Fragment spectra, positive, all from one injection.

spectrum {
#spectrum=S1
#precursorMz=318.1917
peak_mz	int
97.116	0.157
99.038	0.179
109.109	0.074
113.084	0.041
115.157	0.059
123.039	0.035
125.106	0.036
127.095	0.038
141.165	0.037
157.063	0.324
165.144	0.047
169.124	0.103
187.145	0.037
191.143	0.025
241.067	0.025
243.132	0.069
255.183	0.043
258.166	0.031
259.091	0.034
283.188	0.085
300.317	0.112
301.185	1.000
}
Ion formula C15H28NO6+; adduct and structure open. A better scan would help confirm this. Some main peaks are unassigned, so the spectrum may be mixed. It comes off at 5.8 min.

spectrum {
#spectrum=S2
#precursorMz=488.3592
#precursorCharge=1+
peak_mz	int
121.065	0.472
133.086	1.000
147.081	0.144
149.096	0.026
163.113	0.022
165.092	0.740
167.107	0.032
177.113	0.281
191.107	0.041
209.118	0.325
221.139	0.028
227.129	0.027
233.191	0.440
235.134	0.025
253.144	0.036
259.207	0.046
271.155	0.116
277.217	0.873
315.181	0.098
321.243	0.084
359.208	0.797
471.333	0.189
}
[M+NH4]+ of C26H46O7, probably CC(C)(C)CC(C)(C)c1ccc(OCCOCCOCCOCCOCCOCCO)cc1. Class: Benzene and substituted derivatives. (p = 0.73). It comes off at 6.0 min.
Annotated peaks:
- m/z 121.065 C8H9O+
- m/z 147.081 C10H11O+
- m/z 165.092 C10H13O2+
- m/z 191.107 C12H15O2+
- m/z 209.118 C12H17O3+
- m/z 233.191 C16H25O+ (piece *CCOc1ccc(C(C)(C)CC(C)(C)C)cc1)
- m/z 259.207 C18H27O+
- m/z 271.155 C14H23O5+
- m/z 315.181 C16H27O6+
- m/z 359.208 C18H31O7+ (piece *c1ccc(OCCOCCOCCOCCOCCOCCO)cc1)
- m/z 471.333 C26H47O7+ loss of NH3
Structure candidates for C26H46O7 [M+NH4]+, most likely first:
- CC(C)(C)CC(C)(C)c1ccc(OCCOCCOCCOCCOCCOCCO)cc1: 73%
- not listed: 27%

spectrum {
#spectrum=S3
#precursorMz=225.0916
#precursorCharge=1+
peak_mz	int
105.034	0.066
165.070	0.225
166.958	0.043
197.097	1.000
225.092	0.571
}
Tentatively methyl 2-hydroxy-2,2-diphenylacetate, COC(=O)C(O)(c1ccccc1)c1ccccc1 (C15H14O3, [M+H-H2O]+). (p = 0.69). It comes off at 4.4 min.
Annotated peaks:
- m/z 105.034 C7H5O+
- m/z 165.070 C13H9+ loss of C2H4O2
- m/z 197.097 C14H13O+ loss of CO
- m/z 225.092 C15H13O2+ (precursor)
Structure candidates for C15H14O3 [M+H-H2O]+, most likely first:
- methyl 2-hydroxy-2,2-diphenylacetate, COC(=O)C(O)(c1ccccc1)c1ccccc1: 69%
- not listed: 31%

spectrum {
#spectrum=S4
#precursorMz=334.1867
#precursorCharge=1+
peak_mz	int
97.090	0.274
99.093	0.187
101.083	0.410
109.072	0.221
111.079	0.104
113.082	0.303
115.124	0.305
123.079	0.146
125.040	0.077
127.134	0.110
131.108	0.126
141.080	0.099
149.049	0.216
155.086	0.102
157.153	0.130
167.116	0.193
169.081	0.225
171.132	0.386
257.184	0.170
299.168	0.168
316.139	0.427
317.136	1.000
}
Mass differences fit C8H13NO5 to 131.108. By mass alone: 155.086 C12H11+, 131.108 C7H15O2+, 115.124 C6H15N2+, 99.093 C5H11N2+. It comes off at 4.5 min.

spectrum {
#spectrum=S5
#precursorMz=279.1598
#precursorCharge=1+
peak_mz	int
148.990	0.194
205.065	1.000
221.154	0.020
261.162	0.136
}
Ion formula C16H23O4+; adduct and structure open. A better scan would help confirm this. Some main peaks are unassigned, so the spectrum may be mixed. It comes off at 5.7 min.

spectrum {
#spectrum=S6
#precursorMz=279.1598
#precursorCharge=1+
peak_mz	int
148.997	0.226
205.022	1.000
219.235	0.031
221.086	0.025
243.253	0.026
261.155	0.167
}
Ion formula C16H23O4+; adduct and structure open. A better scan would help confirm this. Some main peaks are unassigned, so the spectrum may be mixed. It comes off at 5.3 min.

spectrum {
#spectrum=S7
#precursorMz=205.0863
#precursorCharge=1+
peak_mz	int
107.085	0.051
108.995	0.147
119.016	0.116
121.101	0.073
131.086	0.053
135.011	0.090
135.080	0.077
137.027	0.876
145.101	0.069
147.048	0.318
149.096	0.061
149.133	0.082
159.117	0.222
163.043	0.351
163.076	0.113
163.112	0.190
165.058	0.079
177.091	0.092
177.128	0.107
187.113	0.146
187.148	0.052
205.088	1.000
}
Tentative composition C12H13O3+. It comes off at 4.8 min.

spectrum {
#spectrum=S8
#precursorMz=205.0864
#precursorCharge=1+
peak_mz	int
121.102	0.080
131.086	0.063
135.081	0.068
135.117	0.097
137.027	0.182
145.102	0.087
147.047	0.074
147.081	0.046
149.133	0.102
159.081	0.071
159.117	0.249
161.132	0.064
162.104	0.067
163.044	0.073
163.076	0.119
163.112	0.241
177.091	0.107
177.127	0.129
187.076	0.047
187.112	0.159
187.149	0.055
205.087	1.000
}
Tentative composition C12H13O3+. It comes off at 5.3 min.

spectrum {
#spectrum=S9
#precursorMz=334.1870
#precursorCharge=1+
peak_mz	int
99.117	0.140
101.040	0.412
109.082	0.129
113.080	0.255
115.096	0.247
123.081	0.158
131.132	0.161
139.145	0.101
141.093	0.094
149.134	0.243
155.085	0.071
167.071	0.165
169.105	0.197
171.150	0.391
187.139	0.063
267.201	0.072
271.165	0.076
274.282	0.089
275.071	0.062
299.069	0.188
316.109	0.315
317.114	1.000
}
By mass alone: 149.134 C11H17+, 141.093 C8H13O2+, 101.040 C8H5+, 99.117 C7H15+. It comes off at 4.9 min.

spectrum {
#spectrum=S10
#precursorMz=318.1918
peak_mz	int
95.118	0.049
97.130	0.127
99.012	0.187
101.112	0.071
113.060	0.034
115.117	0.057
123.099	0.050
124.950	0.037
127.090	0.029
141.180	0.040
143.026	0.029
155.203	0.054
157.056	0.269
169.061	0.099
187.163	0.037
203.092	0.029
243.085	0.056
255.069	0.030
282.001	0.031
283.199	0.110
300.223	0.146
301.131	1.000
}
Ion formula C15H28NO6+; adduct and structure open. A better scan would help confirm this. Some main peaks are unassigned, so the spectrum may be mixed. It comes off at 5.1 min.

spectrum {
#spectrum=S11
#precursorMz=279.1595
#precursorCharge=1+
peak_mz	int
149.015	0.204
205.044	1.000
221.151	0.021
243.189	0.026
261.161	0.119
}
Ion formula C16H23O4+; adduct and structure open. A better scan would help confirm this. Some main peaks are unassigned, so the spectrum may be mixed. It comes off at 6.0 min.

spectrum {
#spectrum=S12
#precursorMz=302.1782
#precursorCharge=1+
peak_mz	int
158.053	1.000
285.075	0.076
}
Tentative composition C16H21FN5+. A better scan would help confirm this. (p = 0.70). It comes off at 4.2 min.
Structure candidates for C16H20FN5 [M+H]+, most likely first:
- Indaziflam, Cc1ccc2c(c1)C(Nc1nc(N)nc(C(C)F)n1)C(C)C2: 20%
- not listed: 80%

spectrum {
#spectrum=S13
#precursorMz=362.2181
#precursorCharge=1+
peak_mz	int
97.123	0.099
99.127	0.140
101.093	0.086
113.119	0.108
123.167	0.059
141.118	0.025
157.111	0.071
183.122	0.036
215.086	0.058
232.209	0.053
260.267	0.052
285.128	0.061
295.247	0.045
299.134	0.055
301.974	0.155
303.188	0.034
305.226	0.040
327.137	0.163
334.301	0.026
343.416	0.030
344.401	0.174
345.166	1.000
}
Ion formula C17H32NO7+; adduct and structure open. A better scan would help confirm this. Some main peaks are unassigned, so the spectrum may be mixed. It comes off at 5.0 min.

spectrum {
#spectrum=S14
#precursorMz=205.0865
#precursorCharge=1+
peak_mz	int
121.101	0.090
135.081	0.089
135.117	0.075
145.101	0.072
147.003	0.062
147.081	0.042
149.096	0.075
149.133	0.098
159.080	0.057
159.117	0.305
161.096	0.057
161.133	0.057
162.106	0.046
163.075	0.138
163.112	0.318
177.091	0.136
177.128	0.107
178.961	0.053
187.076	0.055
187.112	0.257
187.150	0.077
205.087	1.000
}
Tentative composition C12H13O3+. A better scan would help confirm this. It comes off at 4.0 min.

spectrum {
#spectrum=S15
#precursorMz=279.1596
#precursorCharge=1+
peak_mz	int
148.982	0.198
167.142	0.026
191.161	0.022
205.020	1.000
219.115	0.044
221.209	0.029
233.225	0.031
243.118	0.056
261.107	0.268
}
Ion formula C16H23O4+; adduct and structure open. A better scan would help confirm this. Some main peaks are unassigned, so the spectrum may be mixed. It comes off at 4.1 min.

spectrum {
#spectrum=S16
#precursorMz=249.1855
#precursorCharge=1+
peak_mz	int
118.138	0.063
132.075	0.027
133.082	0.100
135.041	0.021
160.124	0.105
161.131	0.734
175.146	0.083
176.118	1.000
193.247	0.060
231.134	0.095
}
Likely formula C16H24O2 ([M+H]+, ion C16H25O2+). A better scan would help confirm this. (p = 0.72). It comes off at 5.9 min.
Annotated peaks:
- m/z 161.131 C12H17+ loss of C4H8O2

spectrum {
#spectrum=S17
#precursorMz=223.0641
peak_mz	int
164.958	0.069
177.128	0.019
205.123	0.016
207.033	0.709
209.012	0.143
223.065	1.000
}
Likely siloxane background ion. (p = 0.95). It comes off at 5.3 min.

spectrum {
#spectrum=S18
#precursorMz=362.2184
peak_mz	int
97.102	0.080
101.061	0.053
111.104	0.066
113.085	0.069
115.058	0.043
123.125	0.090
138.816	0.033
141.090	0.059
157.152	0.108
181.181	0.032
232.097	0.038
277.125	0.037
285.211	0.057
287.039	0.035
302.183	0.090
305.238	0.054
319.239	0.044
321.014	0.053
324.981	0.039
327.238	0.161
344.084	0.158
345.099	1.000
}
Ion formula C17H32NO7+; adduct and structure open. A better scan would help confirm this. Some main peaks are unassigned, so the spectrum may be mixed. It comes off at 4.6 min.

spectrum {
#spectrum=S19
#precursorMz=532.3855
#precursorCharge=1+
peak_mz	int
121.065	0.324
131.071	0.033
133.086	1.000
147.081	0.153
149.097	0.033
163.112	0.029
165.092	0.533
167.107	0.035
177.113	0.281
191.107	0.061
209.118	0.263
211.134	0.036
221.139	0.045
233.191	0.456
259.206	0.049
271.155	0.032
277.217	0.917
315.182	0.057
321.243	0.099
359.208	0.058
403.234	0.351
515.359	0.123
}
Tentatively CC(C)(C)CC(C)(C)c1ccc(OCCOCCOCCOCCOCCOCCOCCO)cc1 (C28H50O8, [M+NH4]+). Class: Benzene and substituted derivatives. A better scan would help confirm this. (p = 0.64). It comes off at 5.9 min.
Annotated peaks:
- m/z 121.065 C8H9O+
- m/z 147.081 C10H11O+
- m/z 165.092 C10H13O2+
- m/z 191.107 C12H15O2+
- m/z 209.118 C12H17O3+
- m/z 233.191 C16H25O+
- m/z 259.206 C18H27O+
- m/z 277.217 C18H29O2+
- m/z 315.182 C16H27O6+
- m/z 359.208 C18H31O7+
- m/z 403.234 C20H35O8+
- m/z 515.359 C28H51O8+ loss of NH3
Structure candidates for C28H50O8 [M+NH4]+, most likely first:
- CC(C)(C)CC(C)(C)c1ccc(OCCOCCOCCOCCOCCOCCOCCO)cc1: 64%
- not listed: 36%

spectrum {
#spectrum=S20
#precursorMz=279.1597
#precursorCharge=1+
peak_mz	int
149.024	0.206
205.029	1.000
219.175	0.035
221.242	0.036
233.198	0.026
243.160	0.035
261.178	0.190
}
Ion formula C16H23O4+; adduct and structure open. A better scan would help confirm this. Some main peaks are unassigned, so the spectrum may be mixed. It comes off at 4.5 min.

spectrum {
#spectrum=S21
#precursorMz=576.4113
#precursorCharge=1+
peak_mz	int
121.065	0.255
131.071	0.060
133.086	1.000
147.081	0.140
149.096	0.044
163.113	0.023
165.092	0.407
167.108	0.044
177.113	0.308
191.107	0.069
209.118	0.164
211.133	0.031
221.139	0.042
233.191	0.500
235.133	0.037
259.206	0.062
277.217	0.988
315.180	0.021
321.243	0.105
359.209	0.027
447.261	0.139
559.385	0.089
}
Tentatively Anapoe-X-114, CC(C)(C)CC(C)(C)c1ccc(OCCOCCOCCOCCOCCOCCOCCOCCO)cc1 (C30H54O9, [M+NH4]+). Class: Benzene and substituted derivatives. (p = 0.61). It comes off at 5.9 min.
Annotated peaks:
- m/z 121.065 C8H9O+
- m/z 131.071 C6H11O3+
- m/z 133.086 C6H13O3+
- m/z 147.081 C10H11O+
- m/z 149.096 C10H13O+
- m/z 165.092 C10H13O2+
- m/z 167.108 C10H15O2+
- m/z 177.113 C8H17O4+
- m/z 191.107 C12H15O2+
- m/z 209.118 C12H17O3+
- m/z 221.139 C10H21O5+
- m/z 233.191 C16H25O+
- m/z 259.206 C18H27O+
- m/z 277.217 C18H29O2+
- m/z 447.261 C22H39O9+
- m/z 559.385 C30H55O9+ loss of NH3
Structure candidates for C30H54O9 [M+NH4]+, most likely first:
- Anapoe-X-114, CC(C)(C)CC(C)(C)c1ccc(OCCOCCOCCOCCOCCOCCOCCOCCO)cc1: 61%
- not listed: 39%

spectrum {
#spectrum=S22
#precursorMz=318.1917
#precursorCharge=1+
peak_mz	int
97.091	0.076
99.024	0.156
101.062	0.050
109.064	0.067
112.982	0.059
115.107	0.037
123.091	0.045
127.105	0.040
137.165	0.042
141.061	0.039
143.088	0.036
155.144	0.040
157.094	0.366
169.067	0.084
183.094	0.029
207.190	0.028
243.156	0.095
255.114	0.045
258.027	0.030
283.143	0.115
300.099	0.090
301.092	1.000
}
Ion formula C15H28NO6+; adduct and structure open. A better scan would help confirm this. Some main peaks are unassigned, so the spectrum may be mixed. It comes off at 4.5 min.

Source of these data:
Acquired on: LTQ Velos ETD
Method: lipidomics LC-MS/MS positive mode
Run type: blank
Study: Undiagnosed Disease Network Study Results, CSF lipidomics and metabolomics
